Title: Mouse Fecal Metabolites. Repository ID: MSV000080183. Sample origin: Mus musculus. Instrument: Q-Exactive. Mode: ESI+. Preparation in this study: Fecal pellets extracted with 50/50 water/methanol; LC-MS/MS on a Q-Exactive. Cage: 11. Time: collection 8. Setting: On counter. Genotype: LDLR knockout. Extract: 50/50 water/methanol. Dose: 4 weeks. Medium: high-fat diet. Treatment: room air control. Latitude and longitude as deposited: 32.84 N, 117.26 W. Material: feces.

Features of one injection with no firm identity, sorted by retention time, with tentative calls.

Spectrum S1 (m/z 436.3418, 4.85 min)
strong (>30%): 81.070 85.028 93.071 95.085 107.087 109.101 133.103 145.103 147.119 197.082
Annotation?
The ion is C26H46NO4+. Class: Steroids and steroid derivatives. A better scan would help confirm this. (p = 0.91).
Assigned peaks: m/z 197.082 C10H13O4+; m/z 109.101 C8H13+; m/z 107.087 C8H11+; m/z 95.085 C7H11+; m/z 93.071 C7H9+; m/z 85.028 C4H5O2+; m/z 81.070 C6H9+

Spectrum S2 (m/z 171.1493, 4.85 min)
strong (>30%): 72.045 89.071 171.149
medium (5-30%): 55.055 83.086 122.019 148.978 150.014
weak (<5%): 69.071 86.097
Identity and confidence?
Tentatively 3-Cyclohexyl-1,1-dimethylurea, CN(C)C(=O)NC1CCCCC1 (C9H18N2O, [M+H]+). Class: Organic carbonic acids and derivatives. (p = 0.63).
Ranked candidates for C9H18N2O [M+H]+: 63% 3-Cyclohexyl-1,1-dimethylurea, CN(C)C(=O)NC1CCCCC1; 37% other
Assigned peaks: m/z 171.149 C9H19N2O+ precursor; m/z 89.071 C3H9N2O+ (loss of C6H10); m/z 86.097 C5H12N+ (loss of C4H7NO); m/z 83.086 C6H11+ (loss of C3H8N2O); m/z 72.045 C3H6NO+ (loss of C6H13N); m/z 69.071 C5H9+ (loss of C4H10N2O); m/z 55.055 C4H7+ (loss of C5H12N2O)

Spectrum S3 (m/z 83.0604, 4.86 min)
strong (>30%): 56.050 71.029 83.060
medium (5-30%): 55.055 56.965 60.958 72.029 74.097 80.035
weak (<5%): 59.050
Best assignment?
The ion is C4H7N2+. A better scan would help confirm this.

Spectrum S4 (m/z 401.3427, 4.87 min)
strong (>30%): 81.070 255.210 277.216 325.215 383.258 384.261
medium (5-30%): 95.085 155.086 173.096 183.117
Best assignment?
Ion formula probably C27H45O2+. Class: Steroids and steroid derivatives. (p = 0.66).
Ranked candidates for C27H44O2 [M+H]+: 27% alfacalcidol, C=C1C(=CC=C2CCCC3(C)C2CCC3C(C)CCCC(C)C)CC(O)CC1O; 4% C=CCC(O)CCC(C)C1CCC2C3CC=C4CC(O)CCC4(C)C3CCC12C; 4% CC(C)=CCC(O)C(C)C1CCC2C3CC=C4CC(O)CCC4(C)C3CCC12C; 3% CC(C(O)CCC1CC1)C1CCC2C3CC=C4CC(O)CCC4(C)C3CCC12C; 62% other
Assigned peaks: m/z 277.216 C18H29O2+ (loss of C9H16); m/z 255.210 C19H27+ (loss of C8H18O2); m/z 183.117 C14H15+; m/z 173.096 C12H13O+; m/z 155.086 C12H11+; m/z 95.085 C7H11+; m/z 81.070 C6H9+

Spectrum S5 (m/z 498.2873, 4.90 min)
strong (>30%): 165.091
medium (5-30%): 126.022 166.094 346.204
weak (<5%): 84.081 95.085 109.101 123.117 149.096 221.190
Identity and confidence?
Likely formula C26H43NO6S ([M+H]+, ion C26H44NO6S+). Class: Prenol lipids. (p = 0.83).
Ranked candidates for C26H43NO6S [M+H]+: 16% Cc1c(C)c2c(c(C)c1O)CCC(C)(CCCC(C)CCCC(C)C(=O)NCCS(=O)(=O)O)O2 (in silico); 84% other
Assigned peaks: m/z 346.204 C17H32NO4S+ (loss of C9H12O2); m/z 165.091 C10H13O2+; m/z 126.022 C2H8NO3S+; m/z 123.117 C9H15+

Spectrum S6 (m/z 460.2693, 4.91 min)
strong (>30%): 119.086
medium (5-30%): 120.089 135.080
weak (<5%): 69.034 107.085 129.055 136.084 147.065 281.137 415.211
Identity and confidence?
Low-mass fragments fit 119.086 C9H11+. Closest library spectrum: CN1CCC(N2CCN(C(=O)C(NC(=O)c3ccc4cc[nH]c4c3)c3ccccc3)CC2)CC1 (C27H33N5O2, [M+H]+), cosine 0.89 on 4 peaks; too weak to name it.

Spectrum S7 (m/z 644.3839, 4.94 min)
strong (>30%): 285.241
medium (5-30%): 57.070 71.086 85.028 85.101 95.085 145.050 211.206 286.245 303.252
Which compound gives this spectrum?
Ion formula probably C29H58NO14+.
Assigned peaks: m/z 303.252 C17H35O4+; m/z 285.241 C17H33O3+; m/z 211.206 C14H27O+; m/z 145.050 C6H9O4+; m/z 95.085 C7H11+; m/z 85.101 C6H13+; m/z 85.028 C4H5O2+; m/z 71.086 C5H11+; m/z 57.070 C4H9+

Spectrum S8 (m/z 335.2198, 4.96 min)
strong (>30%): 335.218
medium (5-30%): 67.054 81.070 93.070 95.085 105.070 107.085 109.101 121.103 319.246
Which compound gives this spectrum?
Likely formula C18H32O4 ([M+Na]+, ion C18H32NaO4+). (p = 0.71).
Assigned peaks: m/z 335.218 C18H32NaO4+ precursor; m/z 121.103 C9H13+; m/z 109.101 C8H13+; m/z 107.085 C8H11+; m/z 105.070 C8H9+; m/z 95.085 C7H11+; m/z 93.070 C7H9+; m/z 81.070 C6H9+; m/z 67.054 C5H7+

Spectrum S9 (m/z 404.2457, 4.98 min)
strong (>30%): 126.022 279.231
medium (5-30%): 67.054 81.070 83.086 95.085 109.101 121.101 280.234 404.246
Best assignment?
A weak lead: FA 18:2;O amide of taurine, C20H37NO5S, [M+H]+. (p = 0.68).
Assigned peaks: m/z 404.246 C20H38NO5S+ precursor; m/z 279.231 C18H31O2+ (loss of C2H7NO3S); m/z 126.022 C2H8NO3S+; m/z 121.101 C9H13+; m/z 109.101 C8H13+; m/z 95.085 C7H11+; m/z 83.086 C6H11+; m/z 81.070 C6H9+; m/z 67.054 C5H7+

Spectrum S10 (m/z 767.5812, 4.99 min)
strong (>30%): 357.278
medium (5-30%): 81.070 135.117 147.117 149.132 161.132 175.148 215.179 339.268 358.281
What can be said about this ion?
[M+H]+ of C48H78O7; a weak lead is CC(CCC(=O)OC1CCC2(C)C(CCC3C2CC(O)C2(C)C(C(C)CCC(=O)O)CCC32)C1)C1CCC2C3CCC4CC(O)CCC4(C)C3CC(O)C12C or something close to it. Class: Steroids and steroid derivatives. (p = 0.51).
Assigned peaks: m/z 357.278 C24H37O2+; m/z 339.268 C24H35O+; m/z 215.179 C16H23+; m/z 175.148 C13H19+; m/z 161.132 C12H17+; m/z 149.132 C11H17+; m/z 147.117 C11H15+; m/z 135.117 C10H15+; m/z 81.070 C6H9+

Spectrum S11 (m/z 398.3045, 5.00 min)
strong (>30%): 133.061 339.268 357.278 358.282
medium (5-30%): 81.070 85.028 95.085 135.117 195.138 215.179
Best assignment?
Ion formula probably C26H40NO2+. (p = 0.65).
Ranked candidates for C26H43NO4 [M+H-2H2O]+: 10% CC(=O)NC1CC2CC(O)CCC2(C)C2CCC3(C)C(C(C)CCC(=O)O)CCC3C12; 7% CC(=O)NC1CCC2(C)C(C1)CC(O)C1C2CCC2(C)C(C(C)CCC(=O)O)CCC12 (in silico); 83% other
Assigned peaks: m/z 357.278 C24H37O2+ (loss of C2H3N); m/z 339.268 C24H35O+ (loss of C2H5NO); m/z 215.179 C16H23+ (loss of C10H17NO2); m/z 195.138 C12H19O2+; m/z 135.117 C10H15+; m/z 95.085 C7H11+; m/z 85.028 C4H5O2+; m/z 81.070 C6H9+

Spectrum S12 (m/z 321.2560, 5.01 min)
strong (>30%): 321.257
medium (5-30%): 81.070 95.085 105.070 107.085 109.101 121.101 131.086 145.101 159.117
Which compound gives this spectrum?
Ion formula probably C24H33+. (p = 0.56).
Assigned peaks: m/z 321.257 C24H33+ precursor; m/z 159.117 C12H15+ (loss of C12H18); m/z 145.101 C11H13+ (loss of C13H20); m/z 131.086 C10H11+ (loss of C14H22); m/z 121.101 C9H13+; m/z 109.101 C8H13+; m/z 107.085 C8H11+; m/z 105.070 C8H9+; m/z 95.085 C7H11+; m/z 81.070 C6H9+

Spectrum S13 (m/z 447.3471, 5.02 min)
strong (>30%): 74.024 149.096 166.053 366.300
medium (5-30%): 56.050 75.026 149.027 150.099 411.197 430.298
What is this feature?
The ion is C28H47O4+. A better scan would help confirm this. Some main peaks are unassigned, so the spectrum may be mixed.

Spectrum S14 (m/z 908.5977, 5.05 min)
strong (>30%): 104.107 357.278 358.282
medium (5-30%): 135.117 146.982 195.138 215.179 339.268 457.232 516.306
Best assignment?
Ion formula probably C52H82N3O10+. This ion alone may not settle the call. (p = 0.61).
Assigned peaks: m/z 516.306 C28H42N3O6+; m/z 457.232 C25H33N2O6+; m/z 357.278 C24H37O2+; m/z 339.268 C24H35O+; m/z 215.179 C16H23+; m/z 195.138 C12H19O2+; m/z 135.117 C10H15+; m/z 104.107 C5H14NO+

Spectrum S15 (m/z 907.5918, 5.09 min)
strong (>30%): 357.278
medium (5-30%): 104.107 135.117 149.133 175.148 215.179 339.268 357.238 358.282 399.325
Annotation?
Low-mass fragments fit 149.133 C11H17+, 135.117 C10H15+, 104.107 C5H14NO+.

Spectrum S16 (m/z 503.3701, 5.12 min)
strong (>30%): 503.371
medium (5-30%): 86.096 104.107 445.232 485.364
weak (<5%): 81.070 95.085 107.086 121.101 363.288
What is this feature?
Low-mass fragments fit 121.101 C9H13+, 107.086 C8H11+, 104.107 C5H14NO+, 95.085 C7H11+, 86.096 C5H12N+, 81.070 C6H9+. Commonly read as 104.107 (choline), though other structures fit.

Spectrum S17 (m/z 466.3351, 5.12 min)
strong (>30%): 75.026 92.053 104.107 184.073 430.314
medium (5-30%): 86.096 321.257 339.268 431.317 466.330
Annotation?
Mass differences fit 2 H2O to 430.314. Ranked ion formulas (unconfirmed): C27H48NO3S+ (83% of fragment height). If right, neutral C27H47NO3S, [M+H]+. If C27H48NO3S+: main product ions: 430.314 C27H44NOS+, 339.268 C24H35O+, 321.257 C24H33+, 104.107 C5H14NO+, 92.053 C3H10NS+, 86.096 C5H12N+, 75.026 C3H7S+. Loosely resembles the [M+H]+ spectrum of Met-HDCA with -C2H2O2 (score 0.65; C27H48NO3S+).

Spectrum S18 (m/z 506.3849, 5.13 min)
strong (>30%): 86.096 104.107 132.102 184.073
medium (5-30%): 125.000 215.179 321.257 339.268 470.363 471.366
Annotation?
Mass differences fit 2 H2O to 470.363. Low-mass fragments fit 104.107 C5H14NO+, 86.096 C5H12N+. Commonly read as 104.107 (choline), though other structures fit.

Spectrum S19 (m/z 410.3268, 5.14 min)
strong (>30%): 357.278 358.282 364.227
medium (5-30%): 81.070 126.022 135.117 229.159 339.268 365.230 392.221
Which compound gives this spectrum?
[M+NH4]+ of C24H40O4; a weak lead is ChenoDeoxyCholic acid, CC(CCC(=O)O)C1CCC2C3C(O)CC4CC(O)CCC4(C)C3CCC12C or something close to it. Some main peaks are unassigned, so the spectrum may be mixed.

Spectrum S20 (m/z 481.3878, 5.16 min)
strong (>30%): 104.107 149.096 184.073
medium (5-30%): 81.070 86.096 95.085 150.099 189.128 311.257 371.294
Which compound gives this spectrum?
Low-mass fragments fit 104.107 C5H14NO+, 95.085 C7H11+, 86.096 C5H12N+, 81.070 C6H9+. Commonly read as 104.107 (choline), though other structures fit.

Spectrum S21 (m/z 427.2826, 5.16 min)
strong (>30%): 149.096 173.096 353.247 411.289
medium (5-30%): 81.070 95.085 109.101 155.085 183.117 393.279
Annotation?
Ion formula probably C27H39O4+. A better scan would help confirm this. (p = 0.70).
Assigned peaks: m/z 353.247 C24H33O2+ (loss of C3H6O2); m/z 183.117 C14H15+; m/z 173.096 C12H13O+; m/z 155.085 C12H11+; m/z 149.096 C10H13O+; m/z 109.101 C8H13+; m/z 95.085 C7H11+; m/z 81.070 C6H9+

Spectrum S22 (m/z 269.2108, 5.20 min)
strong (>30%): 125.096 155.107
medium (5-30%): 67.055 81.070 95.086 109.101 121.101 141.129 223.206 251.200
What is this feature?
A weak lead: FA 16:2;O, C16H28O3, [M+H]+. (p = 0.55).
Assigned peaks: m/z 251.200 C16H27O2+ (loss of H2O); m/z 223.206 C15H27O+ (loss of CH2O2); m/z 155.107 C9H15O2+ (loss of C7H14O); m/z 125.096 C8H13O+ (loss of C8H16O2); m/z 121.101 C9H13+ (loss of C7H16O3); m/z 109.101 C8H13+ (loss of C8H16O3); m/z 95.086 C7H11+ (loss of C9H18O3); m/z 81.070 C6H9+ (loss of C10H20O3); m/z 67.055 C5H7+

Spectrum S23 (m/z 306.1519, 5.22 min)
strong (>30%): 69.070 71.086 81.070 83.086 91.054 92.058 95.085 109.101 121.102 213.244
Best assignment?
Low-mass fragments fit 121.102 C9H13+, 109.101 C8H13+, 95.085 C7H11+, 91.054 C7H7+, 83.086 C6H11+, 81.070 C6H9+, 71.086 C5H11+, 69.070 C5H9+. Commonly read as 91.054 (benzyl or tropylium), though other structures fit. Ranked ion formulas (unconfirmed): C17H24NO2S+ (86% of fragment height); C13H24NO7+ (86% of fragment height).

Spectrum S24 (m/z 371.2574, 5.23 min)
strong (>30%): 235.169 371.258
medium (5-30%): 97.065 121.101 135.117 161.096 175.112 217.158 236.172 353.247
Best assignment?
[M+H]+ of C24H34O3, probably 3-oxochola-4,6-dien-24-oate, CC(CCC(=O)O)C1CCC2C3C=CC4=CC(=O)CCC4(C)C3CCC12C. Class: Steroids and steroid derivatives. (p = 0.86).
Ranked candidates for C24H34O3 [M+H]+: 86% 3-oxochola-4,6-dien-24-oate, CC(CCC(=O)O)C1CCC2C3C=CC4=CC(=O)CCC4(C)C3CCC12C; 3% C=CCC1CC2=CC(=O)CCC2(C)C2CCC3(C)C(CC(=O)O)CCC3C12; 11% other
Assigned peaks: m/z 371.258 C24H35O3+ precursor; m/z 353.247 C24H33O2+ (loss of H2O); m/z 235.169 C15H23O2+ (loss of C9H12O); m/z 217.158 C15H21O+ (loss of C9H14O2); m/z 175.112 C12H15O+ (loss of C12H20O2); m/z 161.096 C11H13O+; m/z 135.117 C10H15+; m/z 121.101 C9H13+; m/z 97.065 C6H9O+

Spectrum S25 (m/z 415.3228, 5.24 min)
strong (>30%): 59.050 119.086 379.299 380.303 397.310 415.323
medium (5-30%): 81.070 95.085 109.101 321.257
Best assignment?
Ion formula probably C27H43O3+. (p = 0.89).
Ranked candidates for C27H42O3 [M+H]+: 7% CC(C=CCC(C)(C)O)C1CCC2C3=CC=C4CC(O)CC(O)C4(C)C3CCC21C; 4% CC(C=CCC(C)(C)O)C1CCC2C3C(=O)C=C4CC(O)CCC4(C)C3CCC12C; 4% CC1=C(C=CC2=CCCC3(C)C2CCC3C(C)CCCC(C)(C)O)CC(O)CC1=O; 85% other
Assigned peaks: m/z 415.323 C27H43O3+ precursor; m/z 397.310 C27H41O2+ (loss of H2O); m/z 379.299 C27H39O+ (loss of 2 H2O); m/z 321.257 C24H33+ (loss of C3H10O3); m/z 119.086 C9H11+; m/z 109.101 C8H13+; m/z 95.085 C7H11+; m/z 81.070 C6H9+; m/z 59.050 C3H7O+

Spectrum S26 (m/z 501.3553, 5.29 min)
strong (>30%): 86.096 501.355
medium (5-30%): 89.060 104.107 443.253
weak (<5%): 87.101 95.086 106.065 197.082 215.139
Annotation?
Low-mass fragments fit 106.065 C7H8N+, 104.107 C5H14NO+, 95.086 C7H11+, 89.060 C4H9O2+, 86.096 C5H12N+. Commonly read as 104.107 (choline), though other structures fit.

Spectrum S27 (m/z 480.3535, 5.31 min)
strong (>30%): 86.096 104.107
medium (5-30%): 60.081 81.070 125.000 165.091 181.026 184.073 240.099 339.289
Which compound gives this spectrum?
Low-mass fragments fit 104.107 C5H14NO+, 86.096 C5H12N+, 81.070 C6H9+, 60.081 C3H10N+. Commonly read as 104.107 (choline), though other structures fit.

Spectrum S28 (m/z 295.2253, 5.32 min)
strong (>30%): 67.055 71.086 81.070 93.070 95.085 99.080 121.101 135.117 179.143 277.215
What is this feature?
Likely formula C18H30O3 ([M+H]+, ion C18H31O3+). Class: Fatty Acyls. (p = 0.96).
Assigned peaks: m/z 277.215 C18H29O2+ (loss of H2O); m/z 179.143 C12H19O+ (loss of C6H12O2); m/z 135.117 C10H15+ (loss of C8H16O3); m/z 121.101 C9H13+ (loss of C9H18O3); m/z 99.080 C6H11O+ (loss of C12H20O2); m/z 95.085 C7H11+; m/z 93.070 C7H9+; m/z 81.070 C6H9+; m/z 71.086 C5H11+; m/z 67.055 C5H7+

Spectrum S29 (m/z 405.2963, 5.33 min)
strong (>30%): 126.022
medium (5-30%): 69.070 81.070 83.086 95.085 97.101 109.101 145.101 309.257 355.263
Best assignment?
The ion is C25H41O4+. Class: Steroids and steroid derivatives. (p = 0.97).
Assigned peaks: m/z 355.263 C24H35O2+ (loss of CH6O2); m/z 309.257 C23H33+ (loss of C2H8O4); m/z 145.101 C11H13+; m/z 109.101 C8H13+; m/z 97.101 C7H13+; m/z 95.085 C7H11+; m/z 83.086 C6H11+; m/z 81.070 C6H9+; m/z 69.070 C5H9+

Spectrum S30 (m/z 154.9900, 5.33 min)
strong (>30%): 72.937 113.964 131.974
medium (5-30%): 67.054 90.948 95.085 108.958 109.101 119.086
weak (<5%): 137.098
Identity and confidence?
Reads as inorganic or metal-containing ion. (p = 0.80)
